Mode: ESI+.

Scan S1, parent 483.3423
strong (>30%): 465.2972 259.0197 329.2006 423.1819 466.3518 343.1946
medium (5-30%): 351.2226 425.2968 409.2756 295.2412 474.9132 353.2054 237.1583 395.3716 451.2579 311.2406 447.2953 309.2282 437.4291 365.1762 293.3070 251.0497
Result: The ion is C29H48NaO4+. Another ion of the same compound would help confirm this. It comes off at 88.0 min.

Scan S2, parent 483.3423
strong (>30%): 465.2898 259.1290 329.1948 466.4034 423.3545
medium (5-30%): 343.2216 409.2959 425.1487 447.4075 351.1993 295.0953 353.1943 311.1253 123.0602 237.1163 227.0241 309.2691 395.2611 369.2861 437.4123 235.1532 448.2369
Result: Best ion formula, uncertain: C29H48NaO4+. Another ion of the same compound would help confirm this. It comes off at 82.8 min.

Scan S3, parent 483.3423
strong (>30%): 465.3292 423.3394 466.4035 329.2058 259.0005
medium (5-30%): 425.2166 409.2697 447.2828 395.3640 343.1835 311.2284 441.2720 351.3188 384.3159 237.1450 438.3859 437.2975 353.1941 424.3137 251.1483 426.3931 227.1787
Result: Best ion formula, uncertain: C29H48NaO4+. A better scan would help confirm this. It comes off at 79.8 min.

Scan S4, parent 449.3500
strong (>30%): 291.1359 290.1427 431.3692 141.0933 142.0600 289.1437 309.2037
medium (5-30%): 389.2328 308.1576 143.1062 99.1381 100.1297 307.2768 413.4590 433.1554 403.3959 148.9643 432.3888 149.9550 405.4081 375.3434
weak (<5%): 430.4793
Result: Low-mass fragments fit 143.1062 C8H15O2+, 142.0600 C5H8N3O2+. It comes off at 80.7 min.

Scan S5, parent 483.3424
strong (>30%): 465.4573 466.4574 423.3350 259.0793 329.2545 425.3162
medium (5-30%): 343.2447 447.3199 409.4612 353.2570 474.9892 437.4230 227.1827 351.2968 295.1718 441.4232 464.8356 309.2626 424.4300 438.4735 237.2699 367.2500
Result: The ion is C29H48NaO4+. Another ion of the same compound would help confirm this. It comes off at 80.7 min.

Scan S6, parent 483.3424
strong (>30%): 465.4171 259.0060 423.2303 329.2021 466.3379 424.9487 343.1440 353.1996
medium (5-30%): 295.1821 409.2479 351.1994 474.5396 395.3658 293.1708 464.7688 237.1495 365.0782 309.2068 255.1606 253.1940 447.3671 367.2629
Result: Best ion formula, uncertain: C29H48NaO4+. Another ion of the same compound would help confirm this. It comes off at 89.0 min.

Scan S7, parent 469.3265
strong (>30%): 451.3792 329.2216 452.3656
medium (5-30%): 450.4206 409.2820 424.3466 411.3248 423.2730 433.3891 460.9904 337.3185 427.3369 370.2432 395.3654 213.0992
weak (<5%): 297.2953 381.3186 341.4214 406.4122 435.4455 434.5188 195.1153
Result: Best ion formula, uncertain: C28H46NaO4+. Another ion of the same compound would help confirm this. It comes off at 72.5 min.

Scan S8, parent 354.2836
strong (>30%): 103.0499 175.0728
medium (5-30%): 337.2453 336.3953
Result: Low-mass fragments fit 103.0499 C3H7N2O2+. Tentative formulas, best first: C18H36N5O2+, score 0.13. It comes off at 78.4 min.

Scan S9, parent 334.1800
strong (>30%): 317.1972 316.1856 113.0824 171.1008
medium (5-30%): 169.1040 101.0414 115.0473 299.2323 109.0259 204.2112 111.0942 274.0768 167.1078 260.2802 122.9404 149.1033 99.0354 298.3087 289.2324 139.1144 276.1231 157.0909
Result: Low-mass fragments fit 171.1008 C9H15O3+. It comes off at 80.3 min.

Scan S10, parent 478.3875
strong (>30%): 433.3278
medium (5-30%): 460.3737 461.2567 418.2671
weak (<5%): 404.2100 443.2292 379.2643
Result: Tentative formulas, best first: C29H52NO4+, score 0.55. If right, neutral C29H51NO4, [M+H]+. It comes off at 85.5 min.

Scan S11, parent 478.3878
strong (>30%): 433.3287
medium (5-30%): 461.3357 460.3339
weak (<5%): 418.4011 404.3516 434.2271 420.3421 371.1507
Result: Tentative formulas, best first: C29H52NO4+, score 0.33. It comes off at 83.4 min.

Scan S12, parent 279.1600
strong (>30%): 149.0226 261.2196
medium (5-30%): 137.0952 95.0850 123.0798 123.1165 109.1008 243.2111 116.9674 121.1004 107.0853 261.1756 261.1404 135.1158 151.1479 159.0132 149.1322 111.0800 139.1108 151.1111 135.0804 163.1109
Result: Low-mass fragments fit 163.1109 C11H15O+, 151.1479 C11H19+, 151.1111 C10H15O+, 149.1322 C11H17+, 135.1158 C10H15+, 135.0804 C9H11O+, 123.1165 C9H15+, 123.0798 C8H11O+, 121.1004 C9H13+, 111.0800 C7H11O+, 109.1008 C8H13+, 107.0853 C8H11+, 95.0850 C7H11+. It comes off at 76.9 min.

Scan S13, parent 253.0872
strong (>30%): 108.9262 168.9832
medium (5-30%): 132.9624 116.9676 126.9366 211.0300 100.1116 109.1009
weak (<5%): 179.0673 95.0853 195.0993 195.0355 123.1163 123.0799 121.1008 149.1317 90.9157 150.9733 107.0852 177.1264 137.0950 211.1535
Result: Low-mass fragments fit 109.1009 C8H13+. It comes off at 90.1 min.

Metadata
Sample origin: Mus musculus
Acquired on: LTQ Orbitrap Velos
Time: 4 days
Method: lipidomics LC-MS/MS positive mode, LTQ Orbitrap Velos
Material: lung
Title: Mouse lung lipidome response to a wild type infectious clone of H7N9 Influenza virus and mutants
Tags: omics, lipidomics, H7N9
